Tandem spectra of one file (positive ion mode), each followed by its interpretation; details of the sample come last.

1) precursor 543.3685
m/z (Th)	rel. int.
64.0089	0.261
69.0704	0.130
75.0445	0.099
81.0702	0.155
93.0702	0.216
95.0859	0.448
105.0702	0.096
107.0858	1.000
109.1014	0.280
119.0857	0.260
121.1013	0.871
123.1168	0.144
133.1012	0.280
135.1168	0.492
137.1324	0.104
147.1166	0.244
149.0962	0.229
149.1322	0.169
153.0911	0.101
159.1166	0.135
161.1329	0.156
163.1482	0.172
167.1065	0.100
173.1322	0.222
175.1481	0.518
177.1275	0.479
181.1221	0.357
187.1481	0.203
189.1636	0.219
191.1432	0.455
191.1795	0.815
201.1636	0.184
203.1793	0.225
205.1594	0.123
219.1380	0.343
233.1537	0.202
Low-mass fragments fit 173.1322 C13H17+, 163.1482 C12H19+, 161.1329 C12H17+, 159.1166 C12H15+, 149.1322 C11H17+, 137.1324 C10H17+, 119.0857 C9H11+, 109.1014 C8H13+, 107.0858 C8H11+, 105.0702 C8H9+, 95.0859 C7H11+, 93.0702 C7H9+, 81.0702 C6H9+, 75.0445 C3H7O2+, 69.0704 C5H9+. No formula scored well. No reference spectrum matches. tR 7.2 min.

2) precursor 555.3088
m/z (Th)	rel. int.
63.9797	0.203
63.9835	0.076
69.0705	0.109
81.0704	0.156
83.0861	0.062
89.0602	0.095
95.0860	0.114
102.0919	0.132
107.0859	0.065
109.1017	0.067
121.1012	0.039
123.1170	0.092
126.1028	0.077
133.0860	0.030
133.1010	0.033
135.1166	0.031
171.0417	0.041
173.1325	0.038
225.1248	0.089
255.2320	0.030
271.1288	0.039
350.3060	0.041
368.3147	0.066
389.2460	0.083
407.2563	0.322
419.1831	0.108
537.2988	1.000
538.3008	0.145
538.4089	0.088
Low-mass fragments fit 109.1017 C8H13+, 107.0859 C8H11+, 102.0919 C5H12NO+, 95.0860 C7H11+, 89.0602 C4H9O2+, 83.0861 C6H11+, 81.0704 C6H9+, 69.0705 C5H9+. No formula scored well. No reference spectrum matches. tR 7.1 min.

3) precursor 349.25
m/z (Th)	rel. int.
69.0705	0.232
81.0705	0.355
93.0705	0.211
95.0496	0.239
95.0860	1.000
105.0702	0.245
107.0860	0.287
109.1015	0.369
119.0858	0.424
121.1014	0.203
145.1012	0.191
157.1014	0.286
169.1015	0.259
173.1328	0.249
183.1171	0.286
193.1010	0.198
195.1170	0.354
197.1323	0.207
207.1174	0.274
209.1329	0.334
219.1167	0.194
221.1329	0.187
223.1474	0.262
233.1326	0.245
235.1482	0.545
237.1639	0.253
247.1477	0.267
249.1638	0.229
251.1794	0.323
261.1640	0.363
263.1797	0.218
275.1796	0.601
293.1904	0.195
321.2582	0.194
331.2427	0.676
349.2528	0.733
Low-mass fragments fit 173.1328 C13H17+, 169.1015 C13H13+, 157.1014 C12H13+, 145.1012 C11H13+, 119.0858 C9H11+, 109.1015 C8H13+, 107.0860 C8H11+, 105.0702 C8H9+, 95.0860 C7H11+, 95.0496 C6H7O+, 93.0705 C7H9+, 81.0705 C6H9+, 69.0705 C5H9+. No formula scored well. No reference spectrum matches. tR 7.1 min.

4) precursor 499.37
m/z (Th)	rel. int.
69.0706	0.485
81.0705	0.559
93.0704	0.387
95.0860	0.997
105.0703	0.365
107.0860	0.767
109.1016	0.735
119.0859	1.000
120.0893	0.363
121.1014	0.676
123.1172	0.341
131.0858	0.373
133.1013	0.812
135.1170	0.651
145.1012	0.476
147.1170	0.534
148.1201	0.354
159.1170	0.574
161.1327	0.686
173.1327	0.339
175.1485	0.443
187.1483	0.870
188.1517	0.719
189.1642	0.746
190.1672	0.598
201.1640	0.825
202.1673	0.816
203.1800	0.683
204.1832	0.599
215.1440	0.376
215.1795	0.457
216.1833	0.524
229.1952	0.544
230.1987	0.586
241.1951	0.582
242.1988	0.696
Best ion formula, uncertain: C32H49O4+. What was isolated is the M+2 isotope of that ion. (p = 0.56). tR 7.1 min.

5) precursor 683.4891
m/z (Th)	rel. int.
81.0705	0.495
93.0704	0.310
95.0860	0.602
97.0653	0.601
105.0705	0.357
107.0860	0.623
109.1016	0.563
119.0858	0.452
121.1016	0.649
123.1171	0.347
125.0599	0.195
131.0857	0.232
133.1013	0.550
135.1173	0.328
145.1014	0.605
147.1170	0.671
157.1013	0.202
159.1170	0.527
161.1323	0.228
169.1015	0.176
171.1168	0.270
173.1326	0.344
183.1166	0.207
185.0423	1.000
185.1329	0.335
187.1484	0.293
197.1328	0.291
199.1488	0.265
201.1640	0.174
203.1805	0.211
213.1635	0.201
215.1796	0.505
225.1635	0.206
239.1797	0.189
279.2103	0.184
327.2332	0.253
Low-mass fragments fit 173.1326 C13H17+, 171.1168 C13H15+, 169.1015 C13H13+, 161.1323 C12H17+, 159.1170 C12H15+, 157.1013 C12H13+, 145.1014 C11H13+, 131.0857 C10H11+, 119.0858 C9H11+, 109.1016 C8H13+, 107.0860 C8H11+, 105.0705 C8H9+, 97.0653 C6H9O+, 95.0860 C7H11+, 93.0704 C7H9+, 81.0705 C6H9+. No formula scored well. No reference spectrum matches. tR 6.7 min.

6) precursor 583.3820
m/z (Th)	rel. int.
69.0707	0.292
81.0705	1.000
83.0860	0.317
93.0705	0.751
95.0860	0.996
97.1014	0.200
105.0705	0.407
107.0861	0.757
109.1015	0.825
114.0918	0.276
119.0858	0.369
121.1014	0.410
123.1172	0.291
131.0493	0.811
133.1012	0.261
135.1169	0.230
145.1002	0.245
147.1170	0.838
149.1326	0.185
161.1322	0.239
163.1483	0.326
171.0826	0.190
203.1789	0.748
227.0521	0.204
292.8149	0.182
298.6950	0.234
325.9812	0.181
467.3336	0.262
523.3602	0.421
Low-mass fragments fit 163.1483 C12H19+, 161.1322 C12H17+, 149.1326 C11H17+, 119.0858 C9H11+, 114.0918 C6H12NO+, 109.1015 C8H13+, 107.0861 C8H11+, 105.0705 C8H9+, 97.1014 C7H13+, 95.0860 C7H11+, 93.0705 C7H9+, 83.0860 C6H11+, 81.0705 C6H9+, 69.0707 C5H9+. No formula scored well. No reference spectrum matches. tR 7.1 min.

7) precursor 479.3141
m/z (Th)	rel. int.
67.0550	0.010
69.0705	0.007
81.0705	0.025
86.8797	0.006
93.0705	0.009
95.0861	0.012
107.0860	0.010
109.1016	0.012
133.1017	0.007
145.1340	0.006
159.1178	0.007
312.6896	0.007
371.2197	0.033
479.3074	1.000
Low-mass fragments fit 159.1178 C12H15+, 145.1340 C7H17N2O+, 109.1016 C8H13+, 107.0860 C8H11+, 95.0861 C7H11+, 93.0705 C7H9+, 81.0705 C6H9+, 69.0705 C5H9+, 67.0550 C5H7+. No formula scored well. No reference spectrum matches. tR 6.9 min.

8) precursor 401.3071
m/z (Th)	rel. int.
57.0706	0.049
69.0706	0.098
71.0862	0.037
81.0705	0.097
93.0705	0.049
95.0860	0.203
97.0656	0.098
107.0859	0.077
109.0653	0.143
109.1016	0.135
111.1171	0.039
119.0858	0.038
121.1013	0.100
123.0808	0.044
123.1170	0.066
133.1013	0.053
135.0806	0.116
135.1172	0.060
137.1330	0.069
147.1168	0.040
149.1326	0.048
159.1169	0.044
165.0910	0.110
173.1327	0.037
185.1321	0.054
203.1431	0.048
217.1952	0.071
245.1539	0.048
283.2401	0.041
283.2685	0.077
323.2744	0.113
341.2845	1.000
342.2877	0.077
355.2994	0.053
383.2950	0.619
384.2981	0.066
Low-mass fragments fit 137.1330 C10H17+, 109.1016 C8H13+, 109.0653 C7H9O+, 107.0859 C8H11+, 97.0656 C6H9O+, 95.0860 C7H11+, 81.0705 C6H9+, 69.0706 C5H9+. No formula scored well. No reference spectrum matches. tR 7.4 min.

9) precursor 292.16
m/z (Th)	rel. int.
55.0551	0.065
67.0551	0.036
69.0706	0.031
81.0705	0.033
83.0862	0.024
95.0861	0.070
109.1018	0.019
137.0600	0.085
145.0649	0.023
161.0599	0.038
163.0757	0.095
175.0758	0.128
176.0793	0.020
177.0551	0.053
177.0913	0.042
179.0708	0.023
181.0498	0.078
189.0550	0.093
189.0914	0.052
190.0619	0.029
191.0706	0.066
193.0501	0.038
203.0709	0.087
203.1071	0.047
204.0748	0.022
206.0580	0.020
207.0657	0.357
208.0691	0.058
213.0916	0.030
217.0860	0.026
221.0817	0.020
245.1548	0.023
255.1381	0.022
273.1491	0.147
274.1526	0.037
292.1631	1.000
Low-mass fragments fit 109.1018 C8H13+, 95.0861 C7H11+, 83.0862 C6H11+, 81.0705 C6H9+, 69.0706 C5H9+, 67.0551 C5H7+, 55.0551 C4H7+. No formula scored well. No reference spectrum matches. tR 6.9 min.

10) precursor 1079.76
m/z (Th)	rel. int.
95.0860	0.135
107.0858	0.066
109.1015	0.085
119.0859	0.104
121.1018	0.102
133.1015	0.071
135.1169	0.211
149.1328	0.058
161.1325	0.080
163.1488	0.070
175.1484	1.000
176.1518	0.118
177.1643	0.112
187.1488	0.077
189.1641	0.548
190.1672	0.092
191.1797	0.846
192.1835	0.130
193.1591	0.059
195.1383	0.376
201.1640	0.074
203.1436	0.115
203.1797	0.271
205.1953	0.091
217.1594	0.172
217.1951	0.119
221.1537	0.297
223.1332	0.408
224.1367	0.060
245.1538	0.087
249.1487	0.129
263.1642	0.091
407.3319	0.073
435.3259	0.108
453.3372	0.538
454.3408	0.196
Low-mass fragments fit 163.1488 C12H19+, 161.1325 C12H17+, 149.1328 C11H17+, 119.0859 C9H11+, 109.1015 C8H13+, 107.0858 C8H11+, 95.0860 C7H11+. No formula scored well. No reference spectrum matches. tR 7.0 min.

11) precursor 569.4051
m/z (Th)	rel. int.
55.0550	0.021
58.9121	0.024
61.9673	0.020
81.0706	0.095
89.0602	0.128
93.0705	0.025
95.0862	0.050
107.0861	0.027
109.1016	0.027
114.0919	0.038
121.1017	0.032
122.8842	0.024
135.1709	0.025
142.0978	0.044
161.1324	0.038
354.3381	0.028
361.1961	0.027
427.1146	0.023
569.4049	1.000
Low-mass fragments fit 161.1324 C12H17+, 114.0919 C6H12NO+, 109.1016 C8H13+, 107.0861 C8H11+, 95.0862 C7H11+, 93.0705 C7H9+, 89.0602 C4H9O2+, 81.0706 C6H9+, 55.0550 C4H7+. No formula scored well. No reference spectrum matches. tR 7.3 min.

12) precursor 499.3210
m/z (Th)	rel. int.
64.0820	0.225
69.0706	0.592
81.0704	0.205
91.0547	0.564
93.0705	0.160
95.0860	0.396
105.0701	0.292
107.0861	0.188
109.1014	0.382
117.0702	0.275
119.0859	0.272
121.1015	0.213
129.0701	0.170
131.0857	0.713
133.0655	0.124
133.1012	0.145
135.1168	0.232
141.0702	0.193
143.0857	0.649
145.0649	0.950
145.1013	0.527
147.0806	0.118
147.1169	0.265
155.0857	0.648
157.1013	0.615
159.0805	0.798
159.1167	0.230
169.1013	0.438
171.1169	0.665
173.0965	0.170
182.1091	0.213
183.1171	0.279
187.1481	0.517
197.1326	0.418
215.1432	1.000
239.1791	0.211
Low-mass fragments fit 171.1169 C13H15+, 169.1013 C13H13+, 159.1167 C12H15+, 157.1013 C12H13+, 155.0857 C12H11+, 145.1013 C11H13+, 143.0857 C11H11+, 141.0702 C11H9+, 131.0857 C10H11+, 129.0701 C10H9+, 119.0859 C9H11+, 117.0702 C9H9+, 109.1014 C8H13+, 107.0861 C8H11+, 105.0701 C8H9+, 95.0860 C7H11+, 93.0705 C7H9+, 91.0547 C7H7+, 81.0704 C6H9+, 69.0706 C5H9+. No formula scored well. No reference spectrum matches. tR 7.2 min.

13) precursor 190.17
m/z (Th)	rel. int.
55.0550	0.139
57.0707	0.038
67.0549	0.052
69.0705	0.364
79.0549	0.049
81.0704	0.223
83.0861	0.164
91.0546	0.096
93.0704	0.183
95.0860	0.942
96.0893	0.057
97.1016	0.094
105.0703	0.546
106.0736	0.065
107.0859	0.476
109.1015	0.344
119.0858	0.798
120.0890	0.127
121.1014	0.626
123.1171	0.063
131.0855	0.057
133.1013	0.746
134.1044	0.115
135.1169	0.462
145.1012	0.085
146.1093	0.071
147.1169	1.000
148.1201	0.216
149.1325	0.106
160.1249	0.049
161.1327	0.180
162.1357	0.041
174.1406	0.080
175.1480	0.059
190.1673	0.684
Low-mass fragments fit 161.1327 C12H17+, 149.1325 C11H17+, 119.0858 C9H11+. No formula scored well. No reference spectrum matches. tR 6.7 min.

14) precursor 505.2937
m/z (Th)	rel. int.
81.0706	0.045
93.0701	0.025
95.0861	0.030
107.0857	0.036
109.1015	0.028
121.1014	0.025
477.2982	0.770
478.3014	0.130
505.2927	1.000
Low-mass fragments fit 81.0706 C6H9+. No formula scored well. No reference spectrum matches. tR 7.2 min.

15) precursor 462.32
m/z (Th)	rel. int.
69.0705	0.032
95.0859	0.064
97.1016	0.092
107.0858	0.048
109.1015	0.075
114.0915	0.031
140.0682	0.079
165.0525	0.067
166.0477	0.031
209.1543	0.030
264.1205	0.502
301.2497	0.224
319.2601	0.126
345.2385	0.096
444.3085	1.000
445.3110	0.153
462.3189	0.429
Low-mass fragments fit 109.1015 C8H13+, 97.1016 C7H13+, 95.0859 C7H11+. No formula scored well. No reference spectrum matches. tR 6.8 min.

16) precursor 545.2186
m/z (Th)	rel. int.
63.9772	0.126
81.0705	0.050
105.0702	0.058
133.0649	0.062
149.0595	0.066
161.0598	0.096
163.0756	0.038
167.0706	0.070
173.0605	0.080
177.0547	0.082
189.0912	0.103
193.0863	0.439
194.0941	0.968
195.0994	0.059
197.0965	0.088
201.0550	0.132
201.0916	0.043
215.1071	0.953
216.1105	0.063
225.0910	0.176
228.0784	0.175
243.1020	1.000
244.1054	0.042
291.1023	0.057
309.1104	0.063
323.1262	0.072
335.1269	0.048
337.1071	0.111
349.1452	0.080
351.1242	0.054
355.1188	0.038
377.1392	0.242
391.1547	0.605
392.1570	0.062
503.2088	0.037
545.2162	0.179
Low-mass fragments fit 105.0702 C8H9+, 81.0705 C6H9+. No formula scored well. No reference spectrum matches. tR 6.6 min.

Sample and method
Species: Euphorbiaceae
MS platform: Q-Exactive Plus
Preparation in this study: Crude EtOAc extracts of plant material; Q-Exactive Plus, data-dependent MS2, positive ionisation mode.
Setting: New Caledonia
Extract: ethyl acetate
Material: plant crude extract
Method: Q-Exactive Plus, ddMS2, positive mode
Dataset: New Caledonian Euphorbiaceae part1
MassIVE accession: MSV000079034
